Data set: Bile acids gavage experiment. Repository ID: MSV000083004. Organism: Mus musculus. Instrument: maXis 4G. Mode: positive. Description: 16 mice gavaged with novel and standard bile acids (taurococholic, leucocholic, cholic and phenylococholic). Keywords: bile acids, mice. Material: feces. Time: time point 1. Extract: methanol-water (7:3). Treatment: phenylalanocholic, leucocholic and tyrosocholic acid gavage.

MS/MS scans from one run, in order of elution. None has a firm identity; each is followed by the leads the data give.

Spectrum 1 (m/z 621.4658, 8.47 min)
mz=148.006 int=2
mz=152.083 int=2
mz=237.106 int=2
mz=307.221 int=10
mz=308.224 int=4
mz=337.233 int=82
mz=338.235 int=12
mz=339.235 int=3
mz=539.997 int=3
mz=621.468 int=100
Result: Best ion formula, uncertain: C35H66NaO7+. This scan alone may not settle the call.
Assigned peaks: 621.468: C35H66NaO7+ (precursor) | 337.233: C18H34NaO4+

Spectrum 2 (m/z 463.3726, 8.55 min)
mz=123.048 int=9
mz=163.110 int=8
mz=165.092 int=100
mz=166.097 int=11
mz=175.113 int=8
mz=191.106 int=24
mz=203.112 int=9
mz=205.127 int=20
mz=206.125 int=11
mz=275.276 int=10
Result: Best ion formula, uncertain: C29H51O4+.
Assigned peaks: 275.276: C20H35+ | 191.106: C12H15O2+ | 175.113: C12H15O+ | 165.092: C10H13O2+
Chance of each structure for C29H50O4 [M+H]+: Cc1c(C)c2c(c(C)c1O)CCC(C)(CCCC(C)CC(O)CC(C)CCCC(C)(C)O)O2 0.11 | Cc1c(C)c2c(c(C)c1O)CCC(C)(CCC(O)C(C)(O)CCCC(C)CCCC(C)C)O2 (in silico) 0.04 | something else 0.85

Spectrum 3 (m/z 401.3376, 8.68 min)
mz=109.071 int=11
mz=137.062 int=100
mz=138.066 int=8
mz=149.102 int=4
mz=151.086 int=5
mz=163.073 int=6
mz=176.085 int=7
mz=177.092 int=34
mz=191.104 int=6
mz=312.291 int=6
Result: Composition C27H45O2+; not identified further. This scan alone may not settle the call. Some main peaks are unassigned, so the spectrum may be mixed.
